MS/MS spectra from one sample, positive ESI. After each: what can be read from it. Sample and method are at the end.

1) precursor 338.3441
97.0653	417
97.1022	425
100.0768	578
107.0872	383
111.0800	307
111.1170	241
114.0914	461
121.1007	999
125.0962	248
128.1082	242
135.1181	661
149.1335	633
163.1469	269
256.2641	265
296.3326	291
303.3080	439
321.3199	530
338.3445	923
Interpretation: Neutral losses: H2O + NH3 to 303.3080, C2H2O to 296.3326. Fragments with one fitting formula: 121.1007 C9H13+, 111.1170 C8H15+, 97.0653 C6H9O+. Formula: undetermined. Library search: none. RT = 552 s

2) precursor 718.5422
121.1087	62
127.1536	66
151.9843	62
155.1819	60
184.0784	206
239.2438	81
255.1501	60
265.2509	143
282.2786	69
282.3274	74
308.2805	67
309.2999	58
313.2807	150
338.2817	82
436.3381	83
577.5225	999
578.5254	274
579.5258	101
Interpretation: Neutral losses: C2H8NO4P to 577.5225. Composition C39H77NO8P+; not identified further. This scan alone may not settle the call. RT = 532 s

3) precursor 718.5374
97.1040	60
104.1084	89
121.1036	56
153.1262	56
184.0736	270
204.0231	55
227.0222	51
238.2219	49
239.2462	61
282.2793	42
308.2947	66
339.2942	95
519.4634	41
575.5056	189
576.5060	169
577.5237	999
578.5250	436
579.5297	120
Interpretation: Assigned ions: 575.5056 C37H67O4+, 184.0736 C5H15NO4P+. Composition C39H77NO8P+; not identified further. RT = 538 s

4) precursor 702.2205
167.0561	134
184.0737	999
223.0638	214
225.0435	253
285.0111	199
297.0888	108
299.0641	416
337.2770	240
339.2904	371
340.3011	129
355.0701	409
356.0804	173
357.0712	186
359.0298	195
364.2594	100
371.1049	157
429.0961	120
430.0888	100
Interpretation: Likely siloxane background ion. RT = 576 s

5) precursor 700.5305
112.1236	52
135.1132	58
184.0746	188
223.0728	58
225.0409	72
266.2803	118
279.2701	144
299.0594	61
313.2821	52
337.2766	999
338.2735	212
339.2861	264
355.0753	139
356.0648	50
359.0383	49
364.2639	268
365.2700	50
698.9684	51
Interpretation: C39H75NO7P+; most likely C39H74NO7P as [M+H]+. No structure assigned. RT = 583 s

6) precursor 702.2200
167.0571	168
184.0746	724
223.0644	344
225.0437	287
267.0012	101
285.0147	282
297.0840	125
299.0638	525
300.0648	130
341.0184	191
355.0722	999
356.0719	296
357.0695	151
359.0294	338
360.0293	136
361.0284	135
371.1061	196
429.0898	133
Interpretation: Likely siloxane background ion. RT = 573 s

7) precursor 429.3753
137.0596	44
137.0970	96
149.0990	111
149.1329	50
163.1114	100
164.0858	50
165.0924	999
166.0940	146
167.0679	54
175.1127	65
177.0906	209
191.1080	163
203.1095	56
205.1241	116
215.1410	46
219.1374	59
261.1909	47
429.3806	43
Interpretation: Composition C29H49O2+; not identified further. This scan alone may not settle the call. RT = 610 s

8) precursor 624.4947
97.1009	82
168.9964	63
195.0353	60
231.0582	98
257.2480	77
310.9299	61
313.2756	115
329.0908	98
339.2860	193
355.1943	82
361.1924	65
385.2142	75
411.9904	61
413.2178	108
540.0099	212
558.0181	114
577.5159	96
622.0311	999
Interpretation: Fragments with one fitting formula: 97.1009 C7H13+. Formula: undetermined. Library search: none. RT = 714 s

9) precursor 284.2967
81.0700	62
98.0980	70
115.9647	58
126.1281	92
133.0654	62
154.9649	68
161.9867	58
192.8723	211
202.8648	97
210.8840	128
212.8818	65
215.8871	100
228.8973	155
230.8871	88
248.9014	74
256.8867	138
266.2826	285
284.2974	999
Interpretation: Fragments with one fitting formula: 126.1281 C8H16N+, 81.0700 C6H9+. Formula: undetermined. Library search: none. RT = 560 s

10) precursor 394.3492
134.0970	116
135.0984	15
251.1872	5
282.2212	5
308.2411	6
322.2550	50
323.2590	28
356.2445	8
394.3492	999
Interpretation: Peaks explained: 282.2212 C20H28N+, 134.0970 C9H12N+. [M+H]+ of C28H43N, probably DODPA, CC(C)(C)CC(C)(C)c1ccc(Nc2ccc(C(C)(C)CC(C)(C)C)cc2)cc1. RT = 594 s.
Chance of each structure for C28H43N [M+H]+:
DODPA, CC(C)(C)CC(C)(C)c1ccc(Nc2ccc(C(C)(C)CC(C)(C)C)cc2)cc1 (0.70)
CCCCCC(C)(C)c1ccc(Nc2ccc(C(C)(C)CCCCC)cc2)cc1 (0.12)
CCC(C)(C)C(C)(C)c1ccc(Nc2ccc(C(C)(C)C(C)(C)CC)cc2)cc1 (0.04)
none of these (0.14)

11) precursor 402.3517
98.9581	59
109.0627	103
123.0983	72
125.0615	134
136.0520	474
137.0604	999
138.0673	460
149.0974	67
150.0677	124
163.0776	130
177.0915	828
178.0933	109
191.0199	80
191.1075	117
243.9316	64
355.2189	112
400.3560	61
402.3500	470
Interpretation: Fragments with one fitting formula: 137.0604 C8H9O2+. Formula: undetermined. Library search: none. RT = 604 s

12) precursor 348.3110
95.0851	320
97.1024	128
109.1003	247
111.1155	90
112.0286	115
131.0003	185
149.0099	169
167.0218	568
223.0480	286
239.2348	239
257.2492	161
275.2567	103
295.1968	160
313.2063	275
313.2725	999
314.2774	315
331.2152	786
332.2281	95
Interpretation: Neutral losses: H2O + NH3 to 313.2725, C3H9NO2 to 257.2492. Peaks explained: 313.2725 C19H37O3+, 275.2567 C16H35O3+, 109.1003 C8H13+, 95.0851 C7H11+. C19H42NO4+; most likely C19H38O4 as [M+NH4]+. No structure assigned. RT = 478 s

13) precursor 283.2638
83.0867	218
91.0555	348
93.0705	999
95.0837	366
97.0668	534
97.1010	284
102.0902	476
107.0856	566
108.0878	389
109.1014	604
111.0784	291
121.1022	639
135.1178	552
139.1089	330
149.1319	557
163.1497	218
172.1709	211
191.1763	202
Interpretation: Composition C18H35O2+; not identified further. This scan alone may not settle the call. Some main peaks are unassigned, so the spectrum may be mixed. RT = 511 s

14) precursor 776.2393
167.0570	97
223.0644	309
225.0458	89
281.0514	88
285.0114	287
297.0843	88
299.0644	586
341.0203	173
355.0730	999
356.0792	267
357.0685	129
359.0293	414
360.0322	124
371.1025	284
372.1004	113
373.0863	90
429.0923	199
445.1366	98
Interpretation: Likely siloxane background ion. RT = 599 s

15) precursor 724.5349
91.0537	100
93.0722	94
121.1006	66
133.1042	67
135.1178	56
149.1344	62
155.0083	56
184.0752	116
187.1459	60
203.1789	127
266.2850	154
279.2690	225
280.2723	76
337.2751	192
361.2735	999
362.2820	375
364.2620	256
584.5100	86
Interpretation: Ion formula probably C41H74NO9+. RT = 562 s

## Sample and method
Sample origin: Homo sapiens
Mass spectrometer: maXis
Study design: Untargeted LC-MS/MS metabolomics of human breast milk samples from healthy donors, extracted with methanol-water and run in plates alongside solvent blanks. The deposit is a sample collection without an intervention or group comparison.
Extract: methanol-water (4:1)
Method: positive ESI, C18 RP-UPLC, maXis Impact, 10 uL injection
Clinical group: healthy
Material: breast milk
